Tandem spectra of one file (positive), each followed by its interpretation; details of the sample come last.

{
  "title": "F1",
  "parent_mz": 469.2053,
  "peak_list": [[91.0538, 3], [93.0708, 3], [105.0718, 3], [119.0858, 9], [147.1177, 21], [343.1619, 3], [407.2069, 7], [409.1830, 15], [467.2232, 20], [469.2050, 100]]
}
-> Ion formula probably C21H34NaO10+. This ion alone may not settle the call. Confidence 0.55. Observed at 211 s.
Fragment ions: 91.0538 C7H7+ | 93.0708 C7H9+ | 119.0858 C9H11+ | 147.1177 C11H15+ | 409.1830 C19H30NaO8+ (C2H4O2 lost) | 469.2050 C21H34NaO10+ (precursor)

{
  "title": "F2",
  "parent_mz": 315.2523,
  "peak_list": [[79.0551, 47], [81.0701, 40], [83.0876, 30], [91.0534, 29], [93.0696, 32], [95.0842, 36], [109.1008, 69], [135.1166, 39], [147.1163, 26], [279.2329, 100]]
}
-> Ion formula probably C18H35O4+. Confidence 0.80. Observed at 224 s.
Fragment ions: 79.0551 C6H7+ | 81.0701 C6H9+ | 91.0534 C7H7+ | 93.0696 C7H9+ | 109.1008 C8H13+ | 135.1166 C10H15+ | 147.1163 C11H15+ | 279.2329 C18H31O2+ (2 H2O lost)

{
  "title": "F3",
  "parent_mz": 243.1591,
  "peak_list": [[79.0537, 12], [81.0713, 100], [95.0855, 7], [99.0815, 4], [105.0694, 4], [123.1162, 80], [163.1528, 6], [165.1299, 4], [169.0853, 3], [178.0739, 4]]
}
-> Ion formula C13H23O4+; adduct and structure open. This scan alone may not settle the call. Observed at 219 s.

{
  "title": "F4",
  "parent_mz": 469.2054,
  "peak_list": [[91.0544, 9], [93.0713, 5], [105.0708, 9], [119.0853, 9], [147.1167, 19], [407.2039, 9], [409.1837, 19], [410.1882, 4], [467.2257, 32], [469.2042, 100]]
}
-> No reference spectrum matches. Formula: undetermined. Precursor loses C2H4O2 to 409.1837. Fragments with one fitting formula: 147.1167 C11H15+, 119.0853 C9H11+, 91.0544 C7H7+. Observed at 212 s.

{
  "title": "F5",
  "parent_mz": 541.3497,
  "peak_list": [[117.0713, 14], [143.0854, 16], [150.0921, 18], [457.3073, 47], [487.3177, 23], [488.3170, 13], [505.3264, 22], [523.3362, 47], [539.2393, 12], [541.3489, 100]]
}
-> Ion formula probably C31H50NaO6+. This ion alone may not settle the call. Observed at 212 s.

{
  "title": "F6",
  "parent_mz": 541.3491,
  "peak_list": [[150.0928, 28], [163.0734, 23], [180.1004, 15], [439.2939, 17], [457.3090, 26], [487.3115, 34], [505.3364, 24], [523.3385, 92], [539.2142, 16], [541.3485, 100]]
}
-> Ion formula probably C31H50NaO6+. Observed at 212 s.

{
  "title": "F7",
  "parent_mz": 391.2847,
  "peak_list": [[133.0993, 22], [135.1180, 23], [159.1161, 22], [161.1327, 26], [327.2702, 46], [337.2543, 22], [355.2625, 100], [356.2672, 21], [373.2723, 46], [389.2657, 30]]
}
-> Ion formula C24H39O4+; adduct and structure open. This scan alone may not settle the call. Observed at 222 s.

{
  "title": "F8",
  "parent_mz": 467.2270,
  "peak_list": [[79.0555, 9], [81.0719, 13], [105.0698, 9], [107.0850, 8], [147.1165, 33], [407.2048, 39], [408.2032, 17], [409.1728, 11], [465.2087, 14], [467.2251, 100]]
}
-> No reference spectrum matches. Formula: undetermined. Fragments with one fitting formula: 147.1165 C11H15+, 105.0698 C8H9+. Observed at 216 s.

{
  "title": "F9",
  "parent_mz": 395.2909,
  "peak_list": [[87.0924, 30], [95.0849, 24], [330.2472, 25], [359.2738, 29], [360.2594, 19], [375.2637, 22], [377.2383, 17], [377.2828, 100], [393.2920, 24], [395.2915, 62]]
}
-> Ion formula probably C22H39N2O4+. This scan alone may not settle the call. Observed at 214 s.

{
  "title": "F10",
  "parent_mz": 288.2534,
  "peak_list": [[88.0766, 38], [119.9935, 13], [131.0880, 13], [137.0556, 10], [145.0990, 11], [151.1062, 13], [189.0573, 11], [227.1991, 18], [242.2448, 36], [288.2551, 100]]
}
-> C16H34NO3+; most likely C16H33NO3 as [M+H]+. No structure assigned. Observed at 223 s.

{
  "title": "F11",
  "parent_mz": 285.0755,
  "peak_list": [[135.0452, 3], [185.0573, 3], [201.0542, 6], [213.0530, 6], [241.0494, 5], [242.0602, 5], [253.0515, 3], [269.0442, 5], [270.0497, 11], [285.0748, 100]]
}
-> Ion formula C16H13O5+; adduct and structure open. Observed at 229 s.

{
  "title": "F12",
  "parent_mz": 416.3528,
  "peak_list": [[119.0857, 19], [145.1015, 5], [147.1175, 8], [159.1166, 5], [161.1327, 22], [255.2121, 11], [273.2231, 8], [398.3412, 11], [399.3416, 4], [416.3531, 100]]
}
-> Likely Tomatidine, CC1CCC2(NC1)OC1CC3C4CCC5CC(O)CCC5(C)C4CCC3(C)C1C2C or a close isomer (C27H45NO2, [M+H]+). Class: Steroids and steroid derivatives. Confidence 0.81. Observed at 232 s.
Fragment ions: 119.0857 C9H11+ | 145.1015 C11H13+ | 147.1175 C11H15+ | 159.1166 C12H15+ | 161.1327 C12H17+ | 398.3412 C27H44NO+ (H2O lost) | 416.3531 C27H46NO2+ (precursor)
Candidates for C27H45NO2 [M+H]+, with the chance of each: Tomatidine, CC1CCC2(NC1)OC1CC3C4CCC5CC(O)CCC5(C)C4CCC3(C)C1C2C: 47% | CC1=C(CCC(C)CN)OC2CC3C4CCC5CC(O)CCC5(C)C4CCC3(C)C12: 6% | none of these: 47%

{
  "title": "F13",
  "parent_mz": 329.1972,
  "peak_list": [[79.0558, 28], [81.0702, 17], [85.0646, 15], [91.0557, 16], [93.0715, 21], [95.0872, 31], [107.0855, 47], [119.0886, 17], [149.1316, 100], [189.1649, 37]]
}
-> C17H29O6+; most likely C17H28O6 as [M+H]+. No structure assigned. Class: Carboxylic acids and derivatives. This scan alone may not settle the call. Confidence 0.83. Observed at 229 s.
Fragment ions: 81.0702 C6H9+ | 85.0646 C5H9O+ | 107.0855 C8H11+ | 149.1316 C11H17+ | 189.1649 C14H21+

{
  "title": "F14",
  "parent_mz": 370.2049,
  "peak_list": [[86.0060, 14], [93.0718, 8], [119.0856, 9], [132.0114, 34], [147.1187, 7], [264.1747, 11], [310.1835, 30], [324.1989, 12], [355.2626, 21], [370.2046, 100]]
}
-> Ion formula probably C19H32NO4S+. This scan alone may not settle the call. Confidence 0.89. Observed at 217 s.
Fragment ions: 86.0060 C3H4NS+ | 119.0856 C9H11+ | 132.0114 C4H6NO2S+ | 264.1747 C19H22N+ | 310.1835 C17H28NO2S+ (C2H4O2 lost) | 324.1989 C18H30NO2S+ (CH2O2 lost) | 370.2046 C19H32NO4S+ (precursor)

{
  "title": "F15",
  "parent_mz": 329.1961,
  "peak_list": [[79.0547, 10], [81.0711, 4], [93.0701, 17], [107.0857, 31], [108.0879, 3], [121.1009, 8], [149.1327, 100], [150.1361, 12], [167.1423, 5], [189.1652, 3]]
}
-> C17H29O6+; most likely C17H28O6 as [M+H]+. No structure assigned. Class: Carboxylic acids and derivatives. Confidence 0.89. Observed at 232 s.
Fragment ions: 79.0547 C6H7+ | 93.0701 C7H9+ | 107.0857 C8H11+ | 121.1009 C9H13+ | 149.1327 C11H17+ | 167.1423 C11H19O+

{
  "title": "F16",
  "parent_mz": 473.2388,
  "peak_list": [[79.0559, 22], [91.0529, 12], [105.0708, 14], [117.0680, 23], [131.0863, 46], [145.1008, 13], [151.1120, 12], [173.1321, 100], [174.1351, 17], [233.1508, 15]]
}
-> Ion formula probably C23H37O10+. Confidence 0.80. Observed at 223 s.
Fragment ions: 105.0708 C8H9+ | 131.0863 C10H11+ | 145.1008 C11H13+ | 151.1120 C10H15O+ | 173.1321 C13H17+

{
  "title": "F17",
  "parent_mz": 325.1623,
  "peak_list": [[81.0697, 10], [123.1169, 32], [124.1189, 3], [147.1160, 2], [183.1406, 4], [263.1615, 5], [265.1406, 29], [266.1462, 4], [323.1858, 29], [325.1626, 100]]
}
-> Ion formula probably C15H26NaO6+. This scan alone may not settle the call. Confidence 0.78. Observed at 220 s.
Fragment ions: 81.0697 C6H9+ | 123.1169 C9H15+ | 147.1160 C11H15+ | 263.1615 C14H24NaO3+ (CH2O3 lost) | 265.1406 C13H22NaO4+ (C2H4O2 lost) | 325.1626 C15H26NaO6+ (precursor)

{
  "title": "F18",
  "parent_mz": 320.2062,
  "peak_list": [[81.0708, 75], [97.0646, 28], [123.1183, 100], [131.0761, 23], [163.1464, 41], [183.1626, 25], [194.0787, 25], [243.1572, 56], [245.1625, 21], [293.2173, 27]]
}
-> Ion formula probably C15H30NO6+. This scan alone may not settle the call. Observed at 222 s.

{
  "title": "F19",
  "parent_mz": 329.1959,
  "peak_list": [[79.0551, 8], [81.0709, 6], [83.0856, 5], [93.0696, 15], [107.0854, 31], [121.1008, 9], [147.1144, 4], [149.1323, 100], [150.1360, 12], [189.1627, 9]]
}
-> C17H29O6+; most likely C17H28O6 as [M+H]+. No structure assigned. Class: Carboxylic acids and derivatives. Confidence 0.89. Observed at 230 s.
Fragment ions: 79.0551 C6H7+ | 81.0709 C6H9+ | 83.0856 C6H11+ | 93.0696 C7H9+ | 107.0854 C8H11+ | 121.1008 C9H13+ | 149.1323 C11H17+

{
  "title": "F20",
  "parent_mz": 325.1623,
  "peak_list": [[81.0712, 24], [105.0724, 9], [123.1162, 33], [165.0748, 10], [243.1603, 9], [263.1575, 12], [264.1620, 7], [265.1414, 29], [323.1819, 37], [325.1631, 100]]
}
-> Ion formula probably C15H26NaO6+. Observed at 218 s.

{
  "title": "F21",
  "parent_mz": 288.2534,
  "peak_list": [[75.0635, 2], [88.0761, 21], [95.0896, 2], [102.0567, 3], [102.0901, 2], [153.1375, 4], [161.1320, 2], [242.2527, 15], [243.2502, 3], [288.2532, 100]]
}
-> C16H34NO3+; most likely C16H33NO3 as [M+H]+. No structure assigned. Observed at 220 s.

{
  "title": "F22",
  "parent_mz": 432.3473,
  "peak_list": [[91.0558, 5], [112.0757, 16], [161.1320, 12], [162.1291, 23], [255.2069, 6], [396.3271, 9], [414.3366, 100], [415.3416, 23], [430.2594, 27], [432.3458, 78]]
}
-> Ion formula C27H46NO3+; adduct and structure open. This scan alone may not settle the call. Confidence 0.97. Observed at 205 s.
Fragment ions: 112.0757 C6H10NO+ | 161.1320 C12H17+ | 396.3271 C27H42NO+ (2 H2O lost) | 414.3366 C27H44NO2+ (H2O lost) | 432.3458 C27H46NO3+ (precursor)

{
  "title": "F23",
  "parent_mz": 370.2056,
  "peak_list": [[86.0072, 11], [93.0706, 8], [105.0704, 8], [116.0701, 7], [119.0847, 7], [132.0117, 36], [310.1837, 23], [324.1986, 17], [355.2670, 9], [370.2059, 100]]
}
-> Ion formula probably C19H32NO4S+. Confidence 0.62. Observed at 217 s.
Fragment ions: 93.0706 C7H9+ | 105.0704 C8H9+ | 116.0701 C5H10NO2+ | 119.0847 C9H11+ | 132.0117 C4H6NO2S+ | 310.1837 C17H28NO2S+ (C2H4O2 lost) | 324.1986 C18H30NO2S+ (CH2O2 lost) | 370.2059 C19H32NO4S+ (precursor)

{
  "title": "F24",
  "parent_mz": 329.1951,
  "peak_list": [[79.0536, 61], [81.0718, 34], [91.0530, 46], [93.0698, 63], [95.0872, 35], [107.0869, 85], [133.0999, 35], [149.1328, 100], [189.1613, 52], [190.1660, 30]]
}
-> Ion formula C17H29O6+; adduct and structure open. This scan alone may not settle the call. Observed at 227 s.

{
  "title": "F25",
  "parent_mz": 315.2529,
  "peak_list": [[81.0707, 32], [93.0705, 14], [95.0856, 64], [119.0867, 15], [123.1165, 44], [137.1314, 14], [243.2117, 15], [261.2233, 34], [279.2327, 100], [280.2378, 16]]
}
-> Ion formula C18H35O4+; adduct and structure open. This scan alone may not settle the call. Confidence 0.95. Observed at 225 s.
Fragment ions: 81.0707 C6H9+ | 93.0705 C7H9+ | 95.0856 C7H11+ | 123.1165 C9H15+ | 243.2117 C18H27+ (H8O4 lost) | 279.2327 C18H31O2+ (2 H2O lost)

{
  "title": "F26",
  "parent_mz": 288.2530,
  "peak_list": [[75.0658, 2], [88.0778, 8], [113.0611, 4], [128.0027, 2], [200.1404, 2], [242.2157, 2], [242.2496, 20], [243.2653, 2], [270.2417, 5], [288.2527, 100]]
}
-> Ion formula C16H34NO3+; adduct and structure open. Observed at 221 s.

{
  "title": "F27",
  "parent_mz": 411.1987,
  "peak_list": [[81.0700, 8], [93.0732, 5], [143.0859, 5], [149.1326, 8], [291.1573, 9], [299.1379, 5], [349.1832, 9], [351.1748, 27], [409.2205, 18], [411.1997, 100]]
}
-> Ion formula probably C19H32NaO8+. Observed at 225 s.

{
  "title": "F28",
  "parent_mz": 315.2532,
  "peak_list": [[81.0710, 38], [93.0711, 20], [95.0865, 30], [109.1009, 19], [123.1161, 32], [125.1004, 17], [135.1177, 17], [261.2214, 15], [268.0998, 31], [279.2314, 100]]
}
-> Ion formula C18H35O4+; adduct and structure open. This scan alone may not settle the call. Confidence 0.95. Observed at 226 s.
Fragment ions: 95.0865 C7H11+ | 109.1009 C8H13+ | 123.1161 C9H15+ | 135.1177 C10H15+ | 261.2214 C18H29O+ (3 H2O lost) | 279.2314 C18H31O2+ (2 H2O lost)

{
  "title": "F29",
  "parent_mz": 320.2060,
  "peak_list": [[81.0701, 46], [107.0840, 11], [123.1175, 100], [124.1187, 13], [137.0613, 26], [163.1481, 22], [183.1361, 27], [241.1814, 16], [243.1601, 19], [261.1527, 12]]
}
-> Ion formula probably C15H30NO6+. This scan alone may not settle the call. Confidence 0.88. Observed at 222 s.
Fragment ions: 81.0701 C6H9+ | 123.1175 C9H15+ | 163.1481 C12H19+ | 243.1601 C13H23O4+ (C2H7NO2 lost)

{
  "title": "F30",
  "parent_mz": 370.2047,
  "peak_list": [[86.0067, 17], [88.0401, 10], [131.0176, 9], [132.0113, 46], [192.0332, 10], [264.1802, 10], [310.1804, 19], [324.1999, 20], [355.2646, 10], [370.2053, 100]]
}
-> Ion formula probably C19H32NO4S+. Confidence 0.55. Observed at 216 s.
Fragment ions: 86.0067 C3H4NS+ | 88.0401 C3H6NO2+ | 132.0113 C4H6NO2S+ | 192.0332 C6H10NO4S+ | 324.1999 C18H30NO2S+ (CH2O2 lost) | 370.2053 C19H32NO4S+ (precursor)

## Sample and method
Source: Homo sapiens
Acquired on: maXis
Study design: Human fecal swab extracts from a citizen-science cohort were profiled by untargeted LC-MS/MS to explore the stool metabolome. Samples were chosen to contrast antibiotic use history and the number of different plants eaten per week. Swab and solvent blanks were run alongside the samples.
Extract: 90% ethanol
Material: feces (swab extract)
Title: AMG 500 09202016
Keywords: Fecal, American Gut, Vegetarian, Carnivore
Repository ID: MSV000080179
